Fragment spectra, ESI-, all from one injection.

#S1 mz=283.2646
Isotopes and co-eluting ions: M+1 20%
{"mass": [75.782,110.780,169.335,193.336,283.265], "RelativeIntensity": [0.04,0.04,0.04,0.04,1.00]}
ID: Best ion formula, uncertain: C18H35O2-. This scan alone may not settle the call. Eluted at 14 s. CE 40.

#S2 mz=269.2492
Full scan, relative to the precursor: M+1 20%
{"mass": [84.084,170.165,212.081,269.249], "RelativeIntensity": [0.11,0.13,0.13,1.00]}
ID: Composition C17H33O2-; not identified further. Eluted at 57 s. CE 40.

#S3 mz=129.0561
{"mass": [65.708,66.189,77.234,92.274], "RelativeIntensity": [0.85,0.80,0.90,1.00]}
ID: Best ion formula, uncertain: C6H9O3-. This scan alone may not settle the call. Much of the strong signal is not assigned to this ion. The spectrum may be mixed. Eluted at 59 s. CE 40.

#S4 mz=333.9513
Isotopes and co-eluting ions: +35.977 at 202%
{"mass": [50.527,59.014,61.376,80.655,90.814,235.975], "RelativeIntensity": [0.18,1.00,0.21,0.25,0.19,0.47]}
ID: Likely salt cluster ion: C6H11NO8PK2-. Estimated probability 0.96. Eluted at 104 s. CE 40.

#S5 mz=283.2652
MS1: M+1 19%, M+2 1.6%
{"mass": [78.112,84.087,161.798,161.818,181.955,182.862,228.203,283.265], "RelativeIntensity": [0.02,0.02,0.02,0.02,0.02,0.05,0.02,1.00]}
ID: Best ion formula, uncertain: C18H35O2-. Eluted at 31 s. CE 40.

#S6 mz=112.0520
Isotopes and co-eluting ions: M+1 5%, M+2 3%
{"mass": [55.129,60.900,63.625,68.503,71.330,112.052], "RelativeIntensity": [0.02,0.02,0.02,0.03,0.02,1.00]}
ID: Best ion formula, uncertain: C4H6N3O-. This scan alone may not settle the call. Eluted at 42 s. CE 40.

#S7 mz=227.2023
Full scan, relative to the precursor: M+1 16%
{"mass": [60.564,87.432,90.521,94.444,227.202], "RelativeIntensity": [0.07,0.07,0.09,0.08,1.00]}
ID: Best ion formula, uncertain: C14H27O2-. This scan alone may not settle the call. Eluted at 57 s. CE 40.

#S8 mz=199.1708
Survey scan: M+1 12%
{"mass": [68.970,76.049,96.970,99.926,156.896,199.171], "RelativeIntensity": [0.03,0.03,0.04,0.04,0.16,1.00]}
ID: Composition C12H23O2-; not identified further. Eluted at 64 s. CE 40.

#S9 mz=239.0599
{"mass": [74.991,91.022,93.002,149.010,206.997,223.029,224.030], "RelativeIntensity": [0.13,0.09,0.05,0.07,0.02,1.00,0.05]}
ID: Tentative formulas, best first: C8H15O6S-, score 0.85; C11H12ClN2O2-, score 0.14. If right, neutral C8H16O6S, [M-H]-. Under C8H15O6S-: peaks explained: 223.029 C7H11O6S-, 149.010 C4H5O6-, 93.002 C2H5O2S-, 91.022 C3H7OS-, 74.991 C2H3OS-. Eluted at 24 s. CE 40.

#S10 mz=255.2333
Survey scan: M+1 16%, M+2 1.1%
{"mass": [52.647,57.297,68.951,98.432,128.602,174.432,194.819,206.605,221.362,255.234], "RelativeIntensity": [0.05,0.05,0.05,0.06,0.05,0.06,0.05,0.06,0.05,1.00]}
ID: Best ion formula, uncertain: C16H31O2-. This scan alone may not settle the call. Eluted at 24 s. CE 40.

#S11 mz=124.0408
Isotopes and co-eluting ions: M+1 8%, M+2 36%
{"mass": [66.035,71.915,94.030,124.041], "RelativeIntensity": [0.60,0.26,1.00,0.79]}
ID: C6H6NO2-; most likely C6H7NO2 as [M-H]-. No structure assigned. Estimated probability 0.89. Eluted at 58 s. CE 40.
Annotated peaks: 66.035: C4H4N-; 94.030: C5H4NO-; 124.041: precursor
Chance of each structure for C6H7NO2 [M-H]-: 5-(hydroxymethyl)-1H-pyrrole-2-carbaldehyde, O=Cc1ccc(CO)[nH]1 (0.13); 2-hydroxy-1-(1H-pyrrol-2-yl)ethanone, O=C(CO)c1ccc[nH]1 (in silico) (0.06); 6-(hydroxymethyl)pyridin-3-ol, OCc1ccc(O)cn1 (0.05); other (0.76)

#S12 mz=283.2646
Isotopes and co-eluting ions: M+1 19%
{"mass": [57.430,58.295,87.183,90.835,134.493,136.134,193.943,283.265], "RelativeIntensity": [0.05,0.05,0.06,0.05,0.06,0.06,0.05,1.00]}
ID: Best ion formula, uncertain: C18H35O2-. This scan alone may not settle the call. Eluted at 24 s. CE 40.

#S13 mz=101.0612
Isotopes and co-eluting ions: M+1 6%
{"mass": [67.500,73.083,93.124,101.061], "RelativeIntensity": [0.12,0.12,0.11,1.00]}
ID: Composition C5H9O2-; not identified further. This scan alone may not settle the call. Eluted at 27 s. CE 40.

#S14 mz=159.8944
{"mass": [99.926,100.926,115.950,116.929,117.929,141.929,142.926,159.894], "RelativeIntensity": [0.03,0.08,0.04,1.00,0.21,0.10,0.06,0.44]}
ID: Likely inorganic or metal-containing ion. Estimated probability 0.80. Eluted at 32 s. CE 40.

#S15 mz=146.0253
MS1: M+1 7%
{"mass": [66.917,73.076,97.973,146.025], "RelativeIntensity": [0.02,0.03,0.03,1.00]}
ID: C8H4NO2-; most likely C8H5NO2 as [M-H]-. No structure assigned. Eluted at 42 s. CE 40.

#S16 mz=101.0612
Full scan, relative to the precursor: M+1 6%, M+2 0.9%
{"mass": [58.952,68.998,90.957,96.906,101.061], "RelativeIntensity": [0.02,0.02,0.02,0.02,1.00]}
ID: Best ion formula, uncertain: C5H9O2-. Eluted at 37 s. CE 40.

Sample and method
Species: Mus musculus
MS platform: Thermo Q Exactive HF hybrid Orbitrap
Preparation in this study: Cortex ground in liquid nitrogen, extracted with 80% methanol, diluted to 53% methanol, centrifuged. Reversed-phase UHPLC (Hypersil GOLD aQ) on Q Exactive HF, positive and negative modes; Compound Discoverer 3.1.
Sample: material: anterior cingulate cortex; genotype: Shank3b knockout; chromatography: Reversed phase; Thermo Hypersil GOLD aQ (100 x 2.1mm,1.9um); treatment: KO; sample source: Anterior Cingulate Cortex
Project: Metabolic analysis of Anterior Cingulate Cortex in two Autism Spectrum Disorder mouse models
